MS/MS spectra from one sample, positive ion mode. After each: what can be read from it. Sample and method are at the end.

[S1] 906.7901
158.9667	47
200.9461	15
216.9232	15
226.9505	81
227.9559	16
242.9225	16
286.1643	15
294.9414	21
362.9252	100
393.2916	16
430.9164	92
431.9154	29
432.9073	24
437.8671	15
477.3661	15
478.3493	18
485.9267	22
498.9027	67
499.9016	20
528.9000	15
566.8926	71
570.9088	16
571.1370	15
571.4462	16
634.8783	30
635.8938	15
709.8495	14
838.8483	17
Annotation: Reads as salt cluster ion (C10H15O27S2Na12+). This scan alone may not settle the call. Confidence 0.70. RT 10.5 min.

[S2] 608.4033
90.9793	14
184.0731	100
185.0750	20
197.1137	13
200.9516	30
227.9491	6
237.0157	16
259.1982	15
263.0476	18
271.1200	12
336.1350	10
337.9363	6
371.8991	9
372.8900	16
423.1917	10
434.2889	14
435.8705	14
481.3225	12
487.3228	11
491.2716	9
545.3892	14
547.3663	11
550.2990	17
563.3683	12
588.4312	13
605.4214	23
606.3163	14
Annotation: Tentative composition C34H59NO6P+. This scan alone may not settle the call. Some main peaks are unassigned, so the spectrum may be mixed. RT 7.4 min.

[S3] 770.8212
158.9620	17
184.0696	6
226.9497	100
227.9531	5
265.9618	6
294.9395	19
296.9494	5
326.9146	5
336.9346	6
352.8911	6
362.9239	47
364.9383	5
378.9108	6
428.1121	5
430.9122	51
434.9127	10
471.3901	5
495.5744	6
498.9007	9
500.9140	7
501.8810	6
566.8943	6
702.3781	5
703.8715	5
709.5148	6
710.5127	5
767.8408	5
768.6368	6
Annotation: Reads as salt cluster ion (C8H13O23S2Na10+). Confidence 0.84. RT 10.4 min.

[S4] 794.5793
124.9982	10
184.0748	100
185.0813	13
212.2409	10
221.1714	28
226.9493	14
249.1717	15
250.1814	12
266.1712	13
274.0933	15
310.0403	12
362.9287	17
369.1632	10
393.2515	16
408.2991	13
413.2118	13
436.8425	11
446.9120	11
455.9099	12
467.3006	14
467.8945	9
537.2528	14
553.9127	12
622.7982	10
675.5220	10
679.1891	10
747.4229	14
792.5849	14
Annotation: Tentative composition C45H81NO8P+. This scan alone may not settle the call. RT 8.2 min.

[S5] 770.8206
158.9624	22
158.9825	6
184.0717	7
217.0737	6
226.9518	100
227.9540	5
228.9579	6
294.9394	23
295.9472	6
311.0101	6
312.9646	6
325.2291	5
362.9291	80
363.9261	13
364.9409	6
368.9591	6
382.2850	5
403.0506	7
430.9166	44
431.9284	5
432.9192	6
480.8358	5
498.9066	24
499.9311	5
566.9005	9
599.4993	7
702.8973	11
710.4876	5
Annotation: Reads as salt cluster ion (C8H13O23S2Na10+). Confidence 0.84. RT 11.0 min.

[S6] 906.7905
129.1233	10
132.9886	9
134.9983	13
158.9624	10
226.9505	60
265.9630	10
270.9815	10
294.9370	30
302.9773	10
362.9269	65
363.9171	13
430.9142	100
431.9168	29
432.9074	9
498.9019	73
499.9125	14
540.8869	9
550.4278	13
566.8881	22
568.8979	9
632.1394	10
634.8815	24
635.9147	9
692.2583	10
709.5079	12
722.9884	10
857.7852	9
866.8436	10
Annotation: Reads as salt cluster ion (C10H15O27S2Na12+). Confidence 0.72. RT 10.6 min.

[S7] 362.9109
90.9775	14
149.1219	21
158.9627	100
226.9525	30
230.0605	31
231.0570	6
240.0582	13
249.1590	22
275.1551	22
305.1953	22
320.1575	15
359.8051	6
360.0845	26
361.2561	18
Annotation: Likely inorganic or metal-containing ion. This scan alone may not settle the call. Confidence 0.70. RT 10.4 min.

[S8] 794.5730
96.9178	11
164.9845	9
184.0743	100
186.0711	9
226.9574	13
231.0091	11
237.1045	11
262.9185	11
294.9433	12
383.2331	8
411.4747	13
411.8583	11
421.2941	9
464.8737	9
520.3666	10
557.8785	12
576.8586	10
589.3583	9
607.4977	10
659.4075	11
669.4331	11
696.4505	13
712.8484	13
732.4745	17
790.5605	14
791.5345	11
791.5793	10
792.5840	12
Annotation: Ion C45H81NO8P+, likely [M+H]+ of C45H80NO8P; structure open. Some main peaks are unassigned, so the spectrum may be mixed. RT 8.6 min.

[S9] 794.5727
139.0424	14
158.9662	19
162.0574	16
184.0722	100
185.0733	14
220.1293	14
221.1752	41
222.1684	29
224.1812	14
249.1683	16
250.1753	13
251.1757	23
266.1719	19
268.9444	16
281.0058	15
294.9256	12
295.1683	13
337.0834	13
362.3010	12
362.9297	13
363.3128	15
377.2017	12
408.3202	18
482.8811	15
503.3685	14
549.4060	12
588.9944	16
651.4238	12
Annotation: Peaks explained: 222.1684 C10H24NO4+, 221.1752 C11H25O4+, 184.0722 C5H15NO4P+. Ion C45H81NO8P+, likely [M+H-H2O]+ of C45H82NO9P; structure open. Confidence 0.75. RT 8.3 min.

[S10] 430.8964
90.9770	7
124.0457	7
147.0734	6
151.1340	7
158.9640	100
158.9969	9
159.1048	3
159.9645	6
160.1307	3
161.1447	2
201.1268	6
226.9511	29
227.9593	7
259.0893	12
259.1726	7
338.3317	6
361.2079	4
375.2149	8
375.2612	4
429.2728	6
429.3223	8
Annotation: Likely inorganic or metal-containing ion. Confidence 0.80. RT 10.5 min.

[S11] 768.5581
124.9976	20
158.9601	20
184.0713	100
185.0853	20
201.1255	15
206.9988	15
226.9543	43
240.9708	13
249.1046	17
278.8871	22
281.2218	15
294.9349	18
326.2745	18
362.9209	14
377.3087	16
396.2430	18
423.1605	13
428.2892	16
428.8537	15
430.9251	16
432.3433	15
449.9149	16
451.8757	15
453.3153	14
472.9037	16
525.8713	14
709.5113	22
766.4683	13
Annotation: Assigned ions: 709.5113 C41H74O7P+, 281.2218 C14H34O3P+, 201.1255 C14H17O+, 184.0713 C5H15NO4P+. Tentative composition C43H79NO8P+. RT 8.4 min.

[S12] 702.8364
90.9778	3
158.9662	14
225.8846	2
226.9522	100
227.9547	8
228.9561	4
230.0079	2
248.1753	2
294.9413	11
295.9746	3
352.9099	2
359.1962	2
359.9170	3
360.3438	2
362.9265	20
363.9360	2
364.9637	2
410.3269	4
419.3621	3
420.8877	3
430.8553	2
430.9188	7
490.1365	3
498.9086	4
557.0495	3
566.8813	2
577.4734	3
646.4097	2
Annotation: Reads as salt cluster ion (C7H9N2O21Na9K+). Confidence 0.57. RT 11.0 min.

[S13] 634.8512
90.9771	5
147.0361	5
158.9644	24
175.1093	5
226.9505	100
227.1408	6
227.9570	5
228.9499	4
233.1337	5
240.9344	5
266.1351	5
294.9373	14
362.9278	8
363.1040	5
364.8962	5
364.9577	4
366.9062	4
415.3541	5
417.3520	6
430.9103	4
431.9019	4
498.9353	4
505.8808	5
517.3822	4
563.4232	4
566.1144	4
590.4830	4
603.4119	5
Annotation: Likely inorganic or metal-containing ion. This scan alone may not settle the call. Confidence 0.67. RT 9.8 min.

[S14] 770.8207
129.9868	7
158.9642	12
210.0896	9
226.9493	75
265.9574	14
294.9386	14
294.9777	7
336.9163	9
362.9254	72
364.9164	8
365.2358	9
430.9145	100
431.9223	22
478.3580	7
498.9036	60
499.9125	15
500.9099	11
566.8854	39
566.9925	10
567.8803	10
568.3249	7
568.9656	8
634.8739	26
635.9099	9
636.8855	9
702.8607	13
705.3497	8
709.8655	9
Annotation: Reads as salt cluster ion (C8H13O23S2Na10+). This scan alone may not settle the call. Confidence 0.79. RT 10.9 min.

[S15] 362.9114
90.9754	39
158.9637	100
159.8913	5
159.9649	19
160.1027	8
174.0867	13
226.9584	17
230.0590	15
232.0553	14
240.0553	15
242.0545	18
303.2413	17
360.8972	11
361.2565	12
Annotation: Likely inorganic or metal-containing ion. This scan alone may not settle the call. Confidence 0.70. RT 9.8 min.

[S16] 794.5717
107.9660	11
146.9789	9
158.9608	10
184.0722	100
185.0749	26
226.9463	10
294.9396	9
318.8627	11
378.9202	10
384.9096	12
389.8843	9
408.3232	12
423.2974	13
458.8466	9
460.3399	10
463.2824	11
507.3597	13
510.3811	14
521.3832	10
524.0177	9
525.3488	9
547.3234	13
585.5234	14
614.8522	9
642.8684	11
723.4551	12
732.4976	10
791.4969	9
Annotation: Assigned ions: 585.5234 C39H69O3+, 507.3597 C30H52O4P+, 184.0722 C5H15NO4P+. Ion C45H81NO8P+, likely [M+H]+ of C45H80NO8P; structure open. Confidence 0.75. RT 8.0 min.

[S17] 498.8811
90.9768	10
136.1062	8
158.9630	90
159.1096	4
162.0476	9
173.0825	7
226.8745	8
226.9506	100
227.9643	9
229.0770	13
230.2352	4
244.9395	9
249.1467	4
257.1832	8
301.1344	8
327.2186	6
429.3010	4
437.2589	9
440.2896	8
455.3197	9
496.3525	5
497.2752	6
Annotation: Likely inorganic or metal-containing ion. Confidence 0.80. RT 9.8 min.

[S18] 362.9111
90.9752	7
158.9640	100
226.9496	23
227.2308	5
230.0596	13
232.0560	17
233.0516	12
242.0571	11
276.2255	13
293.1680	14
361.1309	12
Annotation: Likely inorganic or metal-containing ion. This scan alone may not settle the call. Confidence 0.71. RT 9.8 min.

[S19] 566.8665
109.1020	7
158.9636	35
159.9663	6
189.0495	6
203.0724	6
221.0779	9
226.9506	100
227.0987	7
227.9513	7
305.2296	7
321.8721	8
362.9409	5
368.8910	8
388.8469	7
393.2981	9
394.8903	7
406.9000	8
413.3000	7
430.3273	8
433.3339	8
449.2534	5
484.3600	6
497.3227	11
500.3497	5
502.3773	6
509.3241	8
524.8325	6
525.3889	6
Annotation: Likely inorganic or metal-containing ion. This scan alone may not settle the call. Confidence 0.64. RT 9.5 min.

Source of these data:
Organism or sample type: Acropora yongei
Instrument: maXis
Study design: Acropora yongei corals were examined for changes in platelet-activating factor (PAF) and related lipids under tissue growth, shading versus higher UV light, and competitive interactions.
Method: C18 UPLC, positive ESI, maXis Q-TOF
Material: coral tissue extract
Extract: 70% methanol
Title: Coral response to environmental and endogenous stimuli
Tags: coral, bleaching, growth, ontogeny
